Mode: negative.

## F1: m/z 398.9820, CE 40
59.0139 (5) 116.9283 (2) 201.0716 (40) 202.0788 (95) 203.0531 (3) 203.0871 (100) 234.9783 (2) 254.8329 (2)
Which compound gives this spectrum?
Probably not a sample metabolite as such: copper adduct ion, CuC12H16O9S-. The spectrum may be mixed. Elutes at 7.5 min.

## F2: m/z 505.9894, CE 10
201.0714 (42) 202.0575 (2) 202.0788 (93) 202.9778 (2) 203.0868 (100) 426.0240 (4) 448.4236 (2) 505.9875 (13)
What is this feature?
Probably not a sample metabolite as such: copper adduct ion, CuC13H18N3O12Cl-. Elutes at 7.2 min.

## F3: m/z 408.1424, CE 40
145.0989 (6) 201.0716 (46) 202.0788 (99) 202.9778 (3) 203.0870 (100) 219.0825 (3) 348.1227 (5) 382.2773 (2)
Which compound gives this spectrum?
Probably not a sample metabolite as such: copper adduct ion, CuC14H33O9-. Elutes at 7.2 min.

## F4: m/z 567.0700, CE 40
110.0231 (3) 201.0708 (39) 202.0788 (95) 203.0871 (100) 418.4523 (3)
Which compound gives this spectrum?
Not annotated. Elutes at 7.3 min.

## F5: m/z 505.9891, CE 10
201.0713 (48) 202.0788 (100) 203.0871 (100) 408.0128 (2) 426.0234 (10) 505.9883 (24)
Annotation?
Probably not a sample metabolite as such: copper adduct ion, CuC13H18N3O12Cl-. Elutes at 7.0 min.

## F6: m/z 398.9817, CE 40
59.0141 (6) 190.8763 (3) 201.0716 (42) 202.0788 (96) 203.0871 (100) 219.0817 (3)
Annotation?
Probably not a sample metabolite as such: copper adduct ion, CuC12H16O9S-. The spectrum may be mixed. Elutes at 7.4 min.

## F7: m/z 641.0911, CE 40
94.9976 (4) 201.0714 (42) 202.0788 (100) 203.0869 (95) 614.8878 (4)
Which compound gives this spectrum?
Ranked ion formulas (unconfirmed): C27H26ClO16- 0.10. Elutes at 7.3 min.

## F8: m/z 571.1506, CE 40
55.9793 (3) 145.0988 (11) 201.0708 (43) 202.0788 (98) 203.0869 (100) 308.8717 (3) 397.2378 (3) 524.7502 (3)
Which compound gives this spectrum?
Small ions: 145.0988 C6H13N2O2-. Elutes at 7.1 min.

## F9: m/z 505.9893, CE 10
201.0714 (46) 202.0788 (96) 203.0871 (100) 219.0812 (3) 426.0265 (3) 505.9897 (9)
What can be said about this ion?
Probably not a sample metabolite as such: copper adduct ion, CuC13H18N3O12Cl-. Elutes at 7.3 min.

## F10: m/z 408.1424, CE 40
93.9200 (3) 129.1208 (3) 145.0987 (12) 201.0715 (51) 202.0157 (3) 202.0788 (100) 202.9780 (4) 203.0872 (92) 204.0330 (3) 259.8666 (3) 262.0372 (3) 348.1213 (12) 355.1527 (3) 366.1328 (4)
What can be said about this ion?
Probably not a sample metabolite as such: copper adduct ion, CuC14H33O9-. Elutes at 7.1 min.

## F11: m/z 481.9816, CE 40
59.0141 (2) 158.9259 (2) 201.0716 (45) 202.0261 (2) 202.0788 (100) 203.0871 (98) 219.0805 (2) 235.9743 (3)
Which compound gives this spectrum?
Probably not a sample metabolite as such: copper adduct ion, CuC15H17NO11S-. Elutes at 7.2 min.

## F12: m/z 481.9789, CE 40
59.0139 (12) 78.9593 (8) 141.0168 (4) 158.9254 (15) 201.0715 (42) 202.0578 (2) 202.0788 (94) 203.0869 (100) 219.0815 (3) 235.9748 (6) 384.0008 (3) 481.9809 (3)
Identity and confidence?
The ion is C9H15N3O14P3-. Some main peaks are unassigned, so the spectrum may be mixed. Elutes at 7.6 min.

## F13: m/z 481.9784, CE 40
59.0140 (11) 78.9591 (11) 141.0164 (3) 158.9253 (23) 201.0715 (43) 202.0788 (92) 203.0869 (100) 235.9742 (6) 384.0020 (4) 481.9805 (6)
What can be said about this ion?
The ion is C9H15N3O14P3-. Some main peaks are unassigned, so the spectrum may be mixed. Elutes at 7.8 min.

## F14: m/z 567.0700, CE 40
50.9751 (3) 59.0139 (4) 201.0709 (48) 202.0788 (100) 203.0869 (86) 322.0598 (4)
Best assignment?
Unassigned. Elutes at 7.1 min.

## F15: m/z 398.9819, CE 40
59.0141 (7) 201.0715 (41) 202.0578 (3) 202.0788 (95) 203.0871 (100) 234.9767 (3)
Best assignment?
Probably not a sample metabolite as such: copper adduct ion, CuC12H16O9S-. Elutes at 7.8 min.

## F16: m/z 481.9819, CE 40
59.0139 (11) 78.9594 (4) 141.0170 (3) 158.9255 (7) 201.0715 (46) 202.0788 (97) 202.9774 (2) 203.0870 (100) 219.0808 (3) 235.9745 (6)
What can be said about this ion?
Probably not a sample metabolite as such: copper adduct ion, CuC15H17NO11S-. Elutes at 7.5 min.

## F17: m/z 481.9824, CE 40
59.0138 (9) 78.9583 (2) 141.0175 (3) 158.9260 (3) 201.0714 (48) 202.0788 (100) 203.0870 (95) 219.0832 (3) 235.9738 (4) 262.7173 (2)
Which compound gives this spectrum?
Probably not a sample metabolite as such: copper adduct ion, CuC15H17NO11S-. Elutes at 7.4 min.

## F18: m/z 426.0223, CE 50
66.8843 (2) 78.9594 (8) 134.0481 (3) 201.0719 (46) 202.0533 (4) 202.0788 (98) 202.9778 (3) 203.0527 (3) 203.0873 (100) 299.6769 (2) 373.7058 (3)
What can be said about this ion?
Ranked ion formulas (unconfirmed): C16H13NO11P- 0.16. Elutes at 7.0 min.

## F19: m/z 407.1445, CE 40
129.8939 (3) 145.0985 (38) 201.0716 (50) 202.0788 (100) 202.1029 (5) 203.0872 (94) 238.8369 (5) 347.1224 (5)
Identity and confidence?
Small ions: 145.0985 C6H13N2O2-. Ranked ion formulas (unconfirmed): C23H23N2O3S- 0.16. Elutes at 7.1 min.

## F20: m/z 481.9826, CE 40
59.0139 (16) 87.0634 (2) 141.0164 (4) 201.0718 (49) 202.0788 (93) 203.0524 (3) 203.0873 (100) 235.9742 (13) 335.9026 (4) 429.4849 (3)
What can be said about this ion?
Probably not a sample metabolite as such: copper adduct ion, CuC15H17NO11S-. Elutes at 7.0 min.

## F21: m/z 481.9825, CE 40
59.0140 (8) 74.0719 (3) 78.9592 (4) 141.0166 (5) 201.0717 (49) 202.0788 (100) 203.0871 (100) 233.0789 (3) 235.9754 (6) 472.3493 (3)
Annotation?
Probably not a sample metabolite as such: copper adduct ion, CuC15H17NO11S-. Elutes at 7.1 min.

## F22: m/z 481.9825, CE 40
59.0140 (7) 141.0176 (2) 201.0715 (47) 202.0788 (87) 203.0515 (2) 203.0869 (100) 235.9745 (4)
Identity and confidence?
Probably not a sample metabolite as such: copper adduct ion, CuC15H17NO11S-. Elutes at 7.3 min.

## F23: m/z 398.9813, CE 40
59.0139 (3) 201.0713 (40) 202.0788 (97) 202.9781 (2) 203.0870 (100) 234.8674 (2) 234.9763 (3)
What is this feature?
Probably not a sample metabolite as such: copper adduct ion, CuC12H16O9S-. The spectrum may be mixed. Elutes at 7.6 min.

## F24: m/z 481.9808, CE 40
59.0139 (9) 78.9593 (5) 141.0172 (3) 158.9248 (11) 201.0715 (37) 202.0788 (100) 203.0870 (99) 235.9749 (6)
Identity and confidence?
Probably not a sample metabolite as such: copper adduct ion, CuC15H17NO11S-. Elutes at 7.5 min.

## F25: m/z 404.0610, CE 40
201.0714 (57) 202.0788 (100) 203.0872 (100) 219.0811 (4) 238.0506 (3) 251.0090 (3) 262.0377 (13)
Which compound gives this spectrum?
Probably not a sample metabolite as such: copper adduct ion, CuC12H23NO10-. Elutes at 7.1 min.

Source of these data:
MS platform: Thermo Orbitrap Exploris 120
Run type: pooled QC
Sample: material: Colon; chromatography: HILIC; Atlantis Premier BEH Z-HILIC Column (2.1 × 100 mm, 1.7 μm)
Data set: Metabolic Flux Analysis of Glycolysis and the Pentose Phosphate Pathway Using U-¹³C-Glucose Stable Isotope Tracing in WT type and TIGAR-knockout HIEC-6 cells
Accession: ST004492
